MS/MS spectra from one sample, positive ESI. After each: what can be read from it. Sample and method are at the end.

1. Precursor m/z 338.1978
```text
x=67.0550, rel=31
x=76.0297, rel=22
x=81.0704, rel=51, assignment=C6H9+
x=95.0858, rel=84, assignment=C7H11+
x=109.1017, rel=31
x=121.1012, rel=38
x=122.0231, rel=32
x=136.0389, rel=62, assignment=C7H6NO2+
x=161.0708, rel=43
x=162.0902, rel=42, assignment=C10H12NO+
x=176.0706, rel=75, assignment=C10H10NO2+
x=177.1632, rel=147, assignment=C13H21+
x=182.0447, rel=57, assignment=C8H8NO4+
x=187.1122, rel=33
x=218.1178, rel=29
x=229.1581, rel=42, assignment=C16H21O+
x=232.1689, rel=62, assignment=C15H22NO+
x=246.1842, rel=265, assignment=C16H24NO+
x=256.1687, rel=55, assignment=C17H22NO+
x=257.1517, rel=50, assignment=C17H21O2+
x=274.1794, rel=999, assignment=C17H24NO2+
x=275.1632, rel=32
x=292.0732, rel=35
x=292.1907, rel=71, assignment=C17H26NO3+
x=320.1850, rel=155, assignment=C18H26NO4+
x=338.1952, rel=74, assignment=C18H28NO5+ (precursor)
```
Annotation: Likely formula C18H27NO5 ([M+H]+, ion C18H28NO5+). Eluted at 1954 s.

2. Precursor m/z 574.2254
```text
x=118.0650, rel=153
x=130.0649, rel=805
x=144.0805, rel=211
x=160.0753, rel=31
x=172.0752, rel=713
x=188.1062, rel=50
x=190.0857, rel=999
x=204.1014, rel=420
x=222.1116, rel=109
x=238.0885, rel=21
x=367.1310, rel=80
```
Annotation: Candidate ion formulas, none certain: C36H32NO6+ (94% of fragment height). Small ions: 118.0650 C8H8N+. Eluted at 1955 s.

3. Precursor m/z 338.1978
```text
x=64.0635, rel=27
x=67.0549, rel=40, assignment=C5H7+
x=81.0704, rel=51, assignment=C6H9+
x=95.0858, rel=99, assignment=C7H11+
x=121.1016, rel=33
x=136.0390, rel=61, assignment=C7H6NO2+
x=145.1010, rel=32
x=161.0707, rel=93
x=176.0703, rel=63, assignment=C10H10NO2+
x=177.1632, rel=146, assignment=C13H21+
x=182.0446, rel=42, assignment=C8H8NO4+
x=187.1105, rel=52, assignment=C13H15O+
x=190.0853, rel=38
x=229.1577, rel=42, assignment=C16H21O+
x=230.1883, rel=30
x=231.1745, rel=50, assignment=C16H23O+
x=232.1689, rel=72, assignment=C15H22NO+
x=246.1839, rel=297, assignment=C16H24NO+
x=248.2012, rel=34
x=256.1691, rel=67, assignment=C17H22NO+
x=257.1523, rel=38
x=274.1477, rel=55
x=274.1794, rel=999, assignment=C17H24NO2+
x=292.1898, rel=91, assignment=C17H26NO3+
x=320.1844, rel=119, assignment=C18H26NO4+
x=338.1961, rel=51, assignment=C18H28NO5+ (precursor)
```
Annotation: Likely formula C18H27NO5 ([M+H]+, ion C18H28NO5+). Eluted at 1955 s.

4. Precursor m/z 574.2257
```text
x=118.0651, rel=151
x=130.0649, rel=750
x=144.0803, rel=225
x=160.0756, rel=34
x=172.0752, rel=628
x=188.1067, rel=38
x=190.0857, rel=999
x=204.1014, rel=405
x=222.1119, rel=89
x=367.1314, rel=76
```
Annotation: Candidate ion formulas, none certain: C36H32NO6+ (94% of fragment height). Small ions: 130.0649 C9H8N+, 118.0651 C8H8N+. Possible markers: 130.0649 (indole methylene). Eluted at 1956 s.

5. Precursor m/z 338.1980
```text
x=67.0552, rel=53, assignment=C5H7+
x=81.0706, rel=64, assignment=C6H9+
x=91.8790, rel=52
x=95.0858, rel=81, assignment=C7H11+
x=121.1012, rel=40, assignment=C9H13+
x=136.0389, rel=96, assignment=C7H6NO2+
x=161.0710, rel=44
x=176.0702, rel=74, assignment=C10H10NO2+
x=177.1633, rel=165, assignment=C13H21+
x=182.0436, rel=69, assignment=C8H8NO4+
x=187.1111, rel=51, assignment=C13H15O+
x=190.0855, rel=38
x=204.1024, rel=40, assignment=C12H14NO2+
x=225.1989, rel=32
x=229.1582, rel=43, assignment=C16H21O+
x=231.1743, rel=64, assignment=C16H23O+
x=232.1700, rel=74, assignment=C15H22NO+
x=246.1842, rel=327, assignment=C16H24NO+
x=248.2012, rel=31
x=256.1702, rel=70, assignment=C17H22NO+
x=257.1528, rel=42, assignment=C17H21O2+
x=274.1791, rel=999, assignment=C17H24NO2+
x=275.1624, rel=53, assignment=C17H23O3+
x=292.1894, rel=56, assignment=C17H26NO3+
x=320.1837, rel=150, assignment=C18H26NO4+
x=338.1951, rel=70, assignment=C18H28NO5+ (precursor)
```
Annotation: Likely formula C18H27NO5 ([M+H]+, ion C18H28NO5+). Eluted at 1957 s.

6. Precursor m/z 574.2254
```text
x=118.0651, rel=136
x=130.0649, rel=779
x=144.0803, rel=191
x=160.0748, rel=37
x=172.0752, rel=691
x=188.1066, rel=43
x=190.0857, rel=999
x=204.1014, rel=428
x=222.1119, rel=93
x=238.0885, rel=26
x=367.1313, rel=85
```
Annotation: Small ions: 130.0649 C9H8N+, 118.0651 C8H8N+. Possible markers: 130.0649 (indole methylene). Eluted at 1958 s.

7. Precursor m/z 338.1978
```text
x=55.8939, rel=32
x=70.8925, rel=40
x=81.0704, rel=61, assignment=C6H9+
x=93.9013, rel=38
x=95.0858, rel=117, assignment=C7H11+
x=109.1017, rel=44, assignment=C8H13+
x=122.0238, rel=50, assignment=C6H4NO2+
x=136.0388, rel=70, assignment=C7H6NO2+
x=144.9655, rel=36
x=150.1289, rel=36
x=161.0707, rel=74
x=162.0540, rel=42, assignment=C9H8NO2+
x=176.0701, rel=100, assignment=C10H10NO2+
x=177.1632, rel=180, assignment=C13H21+
x=192.1008, rel=43, assignment=C11H14NO2+
x=204.1021, rel=43, assignment=C12H14NO2+
x=231.1737, rel=50, assignment=C16H23O+
x=232.1690, rel=51, assignment=C15H22NO+
x=243.2355, rel=39
x=246.1849, rel=310, assignment=C16H24NO+
x=256.1685, rel=84, assignment=C17H22NO+
x=274.1792, rel=999, assignment=C17H24NO2+
x=292.1893, rel=89, assignment=C17H26NO3+
x=319.2364, rel=38
x=320.1866, rel=176, assignment=C18H26NO4+
x=338.1962, rel=75, assignment=C18H28NO5+ (precursor)
```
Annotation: Likely formula C18H27NO5 ([M+H]+, ion C18H28NO5+). Eluted at 1958 s.

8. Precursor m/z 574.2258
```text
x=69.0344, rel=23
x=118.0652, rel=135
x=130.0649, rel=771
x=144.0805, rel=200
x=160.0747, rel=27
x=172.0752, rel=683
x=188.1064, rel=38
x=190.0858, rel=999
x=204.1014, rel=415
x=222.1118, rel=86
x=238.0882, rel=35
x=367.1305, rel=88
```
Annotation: Candidate ion formulas, none certain: C36H32NO6+ (96% of fragment height). Small ions: 144.0805 C10H10N+, 130.0649 C9H8N+, 118.0652 C8H8N+. Possible markers: 130.0649 (indole methylene). Eluted at 1959 s.

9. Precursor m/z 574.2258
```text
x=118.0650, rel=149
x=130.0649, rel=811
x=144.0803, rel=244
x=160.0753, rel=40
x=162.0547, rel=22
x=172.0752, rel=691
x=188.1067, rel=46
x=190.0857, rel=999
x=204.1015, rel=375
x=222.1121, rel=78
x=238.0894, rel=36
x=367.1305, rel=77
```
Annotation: Small ions: 130.0649 C9H8N+, 118.0650 C8H8N+. Possible markers: 130.0649 (indole methylene). Eluted at 1961 s.

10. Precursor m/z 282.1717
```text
x=57.0344, rel=145, assignment=C3H5O+
x=57.0706, rel=69, assignment=C4H9+
x=70.0294, rel=228, assignment=C3H4NO+
x=70.0657, rel=126, assignment=C4H8N+
x=91.8786, rel=77
x=93.0697, rel=79, assignment=C7H9+
x=96.0438, rel=72, assignment=C5H6NO+
x=121.1004, rel=93, assignment=C9H13+
x=125.0959, rel=69, assignment=C8H13O+
x=133.1003, rel=75, assignment=C10H13+
x=180.1374, rel=87, assignment=C11H18NO+
x=208.1691, rel=173, assignment=C13H22NO+
x=222.1843, rel=218
x=236.1639, rel=999, assignment=C14H22NO2+
x=240.1953, rel=690
x=246.1513, rel=83
x=264.1588, rel=474, assignment=C15H22NO3+
x=264.1944, rel=179
```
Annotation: Likely formula C15H23NO4 ([M+H]+, ion C15H24NO4+). Eluted at 1961 s.
Structure candidates for C15H23NO4 [M+H]+, most likely first: Myxofacycline C, CC(C)CCCCC(=O)c1cc(CCCC(=O)O)no1, p=20%; Cycloheximide, CC1CC(C)C(=O)C(C(O)CC2CC(=O)NC(=O)C2)C1, p=15%; CCCCCCC1=C(C)C(=O)N(CCCC(=O)O)C1=O, p=6%; 11-azaartemisinin, CC1CCC2C(C)C(O)=NC3OC4(C)CCC1C32OO4, p=4%; 11-(2,5-dioxopyrrol-1-yl)undecanoic acid, O=C(O)CCCCCCCCCCN1C(=O)C=CC1=O, p=3%; other, p=52%

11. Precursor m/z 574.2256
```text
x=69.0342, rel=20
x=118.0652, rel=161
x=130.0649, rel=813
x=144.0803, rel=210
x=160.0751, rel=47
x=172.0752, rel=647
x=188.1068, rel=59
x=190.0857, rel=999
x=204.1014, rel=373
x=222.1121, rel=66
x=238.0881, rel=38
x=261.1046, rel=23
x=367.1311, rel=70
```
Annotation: Candidate ion formulas, none certain: C36H32NO6+ (90% of fragment height). Small ions: 130.0649 C9H8N+, 118.0652 C8H8N+. Possible markers: 130.0649 (indole methylene). Eluted at 1962 s.

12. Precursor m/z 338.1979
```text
x=70.0246, rel=35
x=81.0704, rel=57, assignment=C6H9+
x=95.0859, rel=87, assignment=C7H11+
x=109.1013, rel=54, assignment=C8H13+
x=121.1014, rel=46, assignment=C9H13+
x=176.0700, rel=74, assignment=C10H10NO2+
x=177.1631, rel=195, assignment=C13H21+
x=182.0446, rel=54, assignment=C8H8NO4+
x=204.1011, rel=55, assignment=C12H14NO2+
x=209.1480, rel=41
x=218.1151, rel=38
x=229.1588, rel=48, assignment=C16H21O+
x=230.1898, rel=39
x=231.1725, rel=44, assignment=C16H23O+
x=232.1683, rel=48, assignment=C15H22NO+
x=246.1843, rel=256, assignment=C16H24NO+
x=256.1685, rel=69, assignment=C17H22NO+
x=268.1460, rel=39
x=274.1793, rel=999, assignment=C17H24NO2+
x=292.1894, rel=58, assignment=C17H26NO3+
x=320.1839, rel=154, assignment=C18H26NO4+
x=338.1958, rel=69, assignment=C18H28NO5+ (precursor)
```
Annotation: Likely formula C18H27NO5 ([M+H]+, ion C18H28NO5+). Eluted at 1962 s.

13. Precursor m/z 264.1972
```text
x=66.9761, rel=35
x=70.9985, rel=39
x=222.1843, rel=258, assignment=C14H24NO+
x=223.1678, rel=68, assignment=C14H23O2+
x=236.2007, rel=45, assignment=C15H26NO+
x=264.1950, rel=999, assignment=C16H26NO2+ (precursor)
```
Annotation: Likely formula C16H25NO2 ([M+H]+, ion C16H26NO2+). Eluted at 1963 s.
Structure candidates for C16H25NO2 [M+H]+, most likely first: N-(2-octoxyphenyl)acetamide, CCCCCCCCOc1ccccc1NC(C)=O, p=15%; [2-[heptyl(methyl)amino]phenyl] acetate, CCCCCCCN(C)c1ccccc1OC(C)=O, p=4%; other, p=81%

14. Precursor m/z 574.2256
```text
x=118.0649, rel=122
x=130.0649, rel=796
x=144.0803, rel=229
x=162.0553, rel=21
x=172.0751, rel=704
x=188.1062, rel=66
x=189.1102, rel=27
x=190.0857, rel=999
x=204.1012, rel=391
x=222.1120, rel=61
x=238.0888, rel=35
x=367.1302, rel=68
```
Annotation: Candidate ion formulas, none certain: C36H32NO6+ (93% of fragment height); C33H36NO6S+ (98% of fragment height). Small ions: 130.0649 C9H8N+. Possible markers: 130.0649 (indole methylene). Eluted at 1964 s.

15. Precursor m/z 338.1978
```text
x=95.0857, rel=89, assignment=C7H11+
x=154.8034, rel=39
x=177.1635, rel=148, assignment=C13H21+
x=182.0445, rel=121, assignment=C8H8NO4+
x=229.1586, rel=98, assignment=C16H21O+
x=232.1689, rel=55, assignment=C15H22NO+
x=246.1848, rel=245, assignment=C16H24NO+
x=256.1694, rel=80, assignment=C17H22NO+
x=257.1527, rel=49, assignment=C17H21O2+
x=274.1794, rel=999, assignment=C17H24NO2+
x=275.1610, rel=52
x=292.1866, rel=58
x=320.1848, rel=102, assignment=C18H26NO4+
x=338.1951, rel=98, assignment=C18H28NO5+ (precursor)
```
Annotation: Likely formula C18H27NO5 ([M+H]+, ion C18H28NO5+). Eluted at 1964 s.

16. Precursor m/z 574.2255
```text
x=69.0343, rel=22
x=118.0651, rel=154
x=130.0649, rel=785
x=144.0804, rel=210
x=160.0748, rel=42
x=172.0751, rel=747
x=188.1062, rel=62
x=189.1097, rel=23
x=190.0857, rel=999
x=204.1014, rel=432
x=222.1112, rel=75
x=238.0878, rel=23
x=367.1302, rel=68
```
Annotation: Candidate ion formulas, none certain: C36H32NO6+ (92% of fragment height). Small ions: 130.0649 C9H8N+, 118.0651 C8H8N+. Possible markers: 130.0649 (indole methylene). Eluted at 1965 s.

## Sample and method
Species: Streptomyces coelicolor
MS platform: Diones UltiMate 3000
Study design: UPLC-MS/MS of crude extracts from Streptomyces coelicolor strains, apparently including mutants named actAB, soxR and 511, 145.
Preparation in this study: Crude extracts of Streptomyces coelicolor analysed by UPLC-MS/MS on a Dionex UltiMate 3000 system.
Study: Streptomyces data August 2019
Accession: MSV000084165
